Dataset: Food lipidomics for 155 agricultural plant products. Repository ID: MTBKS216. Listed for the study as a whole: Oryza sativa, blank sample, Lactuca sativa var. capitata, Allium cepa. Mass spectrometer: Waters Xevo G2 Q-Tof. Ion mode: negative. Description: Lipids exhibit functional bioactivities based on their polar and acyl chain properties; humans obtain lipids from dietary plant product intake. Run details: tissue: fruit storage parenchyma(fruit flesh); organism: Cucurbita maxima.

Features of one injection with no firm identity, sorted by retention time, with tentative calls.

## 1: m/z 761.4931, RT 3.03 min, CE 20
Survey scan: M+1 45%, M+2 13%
> 255.2338|100 = C16H31O2-
> 761.4967|71 = precursor
> 295.2303|17 = C18H31O3-
> 256.2342|16
> 295.3258|10
> 505.2524|5 = C24H42O9P-
> 277.2115|5
> 296.2308|4
Assignment: Ion formula probably C40H74O11P-.

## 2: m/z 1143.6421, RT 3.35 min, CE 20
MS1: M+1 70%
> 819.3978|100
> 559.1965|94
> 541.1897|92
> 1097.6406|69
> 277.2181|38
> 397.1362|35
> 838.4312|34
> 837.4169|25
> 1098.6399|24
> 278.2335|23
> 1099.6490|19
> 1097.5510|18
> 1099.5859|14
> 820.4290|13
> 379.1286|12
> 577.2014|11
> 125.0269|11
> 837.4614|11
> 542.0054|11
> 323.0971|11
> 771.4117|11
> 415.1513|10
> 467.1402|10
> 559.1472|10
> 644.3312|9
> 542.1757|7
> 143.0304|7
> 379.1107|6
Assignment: Losses from the precursor: CO2 to 1099.6490, CH2O2 to 1097.6406. No formula scored well. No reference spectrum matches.

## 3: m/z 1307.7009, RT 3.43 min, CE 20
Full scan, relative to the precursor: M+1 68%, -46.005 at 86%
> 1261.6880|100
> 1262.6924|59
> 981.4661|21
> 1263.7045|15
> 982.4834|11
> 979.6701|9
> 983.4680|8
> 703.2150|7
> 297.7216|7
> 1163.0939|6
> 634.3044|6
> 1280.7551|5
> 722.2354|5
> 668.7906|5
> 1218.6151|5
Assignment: Losses from the precursor: CO2 to 1263.7045, CH2O2 to 1261.6880. No formula scored well. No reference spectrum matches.

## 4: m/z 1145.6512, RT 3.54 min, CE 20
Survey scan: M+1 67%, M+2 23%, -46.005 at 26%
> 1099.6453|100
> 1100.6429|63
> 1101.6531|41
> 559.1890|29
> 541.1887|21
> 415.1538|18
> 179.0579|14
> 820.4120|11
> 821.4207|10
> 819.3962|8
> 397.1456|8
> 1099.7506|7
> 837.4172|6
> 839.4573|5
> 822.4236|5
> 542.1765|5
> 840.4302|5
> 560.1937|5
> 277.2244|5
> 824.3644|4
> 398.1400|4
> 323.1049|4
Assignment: Losses from the precursor: CO2 to 1101.6531, CH2O2 to 1099.6453. No formula scored well. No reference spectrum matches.

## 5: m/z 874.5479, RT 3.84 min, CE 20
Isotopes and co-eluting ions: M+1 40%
> 277.2169|100
> 874.5424|75 = precursor
> 712.4976|54
> 255.2308|28 = C16H31O2-
> 713.5090|15
> 278.2178|9
> 256.2319|8
> 255.3053|5 = C18H39-
> 755.5253|5
Assignment: Ion formula probably C43H79F3NO13-. Another ion of the same compound would help confirm this.

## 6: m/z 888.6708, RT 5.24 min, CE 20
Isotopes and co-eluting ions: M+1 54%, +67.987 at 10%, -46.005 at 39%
> 843.6750|100
> 842.6566|89
> 439.6780|75
> 439.4011|22
> 633.3552|19
> 438.4078|17
> 454.1377|17
> 844.6962|13 = C48H94NO10- (CO2 lost)
> 101.0197|12
> 306.9138|11
> 383.3616|11
> 349.2531|10 = C25H33O-
> 553.5762|8 = C40H73-
> 337.3476|8 = C23H45O-
> 195.1151|6
> 297.9251|6
> 383.3304|6 = C27H43O-
> 513.7575|5
> 843.0146|5
> 323.7622|5
> 439.7836|5
> 513.8149|5
Assignment: Composition C49H94NO12-; not identified further. Likely class: Sphingolipids. A better scan would help confirm this.
